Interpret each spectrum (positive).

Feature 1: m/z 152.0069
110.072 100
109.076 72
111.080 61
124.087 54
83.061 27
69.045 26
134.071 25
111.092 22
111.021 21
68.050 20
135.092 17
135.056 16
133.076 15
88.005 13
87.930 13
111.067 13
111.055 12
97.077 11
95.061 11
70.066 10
No annotation. RT = 317 s

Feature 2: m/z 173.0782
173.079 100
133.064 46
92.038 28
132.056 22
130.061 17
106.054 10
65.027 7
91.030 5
Unassigned. RT = 318 s

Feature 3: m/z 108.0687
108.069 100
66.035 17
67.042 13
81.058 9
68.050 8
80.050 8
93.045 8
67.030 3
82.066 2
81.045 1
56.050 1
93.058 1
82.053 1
Losses from the precursor: HCN to 81.058. Small ions: 93.045 C5H5N2+, 81.045 C4H5N2+, 80.050 C5H6N+, 68.050 C4H6N+, 67.030 C3H3N2+, 66.035 C4H4N+. RT = 322 s

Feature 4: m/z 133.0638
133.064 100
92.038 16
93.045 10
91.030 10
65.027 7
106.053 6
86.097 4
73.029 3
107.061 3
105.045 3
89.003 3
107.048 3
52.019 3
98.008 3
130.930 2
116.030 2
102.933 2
Losses from the precursor: HCN to 106.053. Small ions: 105.045 C6H5N2+, 93.045 C5H5N2+, 91.030 C5H3N2+. RT = 325 s

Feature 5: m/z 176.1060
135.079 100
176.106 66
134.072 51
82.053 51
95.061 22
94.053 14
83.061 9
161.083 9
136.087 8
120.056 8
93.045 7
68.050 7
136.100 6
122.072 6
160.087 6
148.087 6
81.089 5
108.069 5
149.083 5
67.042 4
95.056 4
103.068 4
Small ions: 161.083 C8H9N4+, 148.087 C8H10N3+, 134.072 C7H8N3+, 122.072 C6H8N3+, 120.056 C6H6N3+, 68.050 C4H6N+. RT = 326 s

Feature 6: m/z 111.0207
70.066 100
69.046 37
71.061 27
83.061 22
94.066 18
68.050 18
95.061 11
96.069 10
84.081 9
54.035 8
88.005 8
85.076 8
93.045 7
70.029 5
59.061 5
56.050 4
No confident match or formula. RT = 327 s

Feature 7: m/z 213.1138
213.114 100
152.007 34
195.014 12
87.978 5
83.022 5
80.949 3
The ion is C12H13N4+. This ion alone may not settle the call. RT = 342 s

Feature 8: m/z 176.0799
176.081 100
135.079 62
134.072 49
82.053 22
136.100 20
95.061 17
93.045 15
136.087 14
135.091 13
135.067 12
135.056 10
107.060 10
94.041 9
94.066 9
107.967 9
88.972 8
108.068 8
Tentatively N-Acetylhistamine, CC(=O)NCCc1c[nH]cn1 (C7H11N3O, [M+Na]+). RT = 343 s.
Peak formulas, by exact mass: m/z 176.081 precursor; m/z 136.087 C7H10N3+ (loss of HNaO); m/z 135.079 C7H9N3+•; m/z 135.056 C7H7N2O+ (loss of H4NNa); m/z 134.072 C7H8N3+ (loss of H3NaO); m/z 108.068 C6H8N2+•; m/z 107.060 C6H7N2+ (loss of CH4NNaO); m/z 95.061 C5H7N2+ (loss of C2H4NNaO); m/z 94.066 C6H8N+ (loss of CH3N2NaO); m/z 94.041 C4H4N3+ (loss of C3H7NaO); m/z 93.045 C5H5N2+ (loss of C2H6NNaO)
Ranked candidates for C7H11N3O [M+Na]+: N-Acetylhistamine, CC(=O)NCCc1c[nH]cn1, p=64%; other, p=36%

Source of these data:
Mass spectrometer: Q Exactive
Study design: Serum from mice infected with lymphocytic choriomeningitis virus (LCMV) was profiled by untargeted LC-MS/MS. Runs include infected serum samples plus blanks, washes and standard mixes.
Sample: method: C18 RP UHPLC, Q Exactive, positive mode; run type: blank
Dataset: Lab Serum Samples 11122019
Tags: Mouse, serum
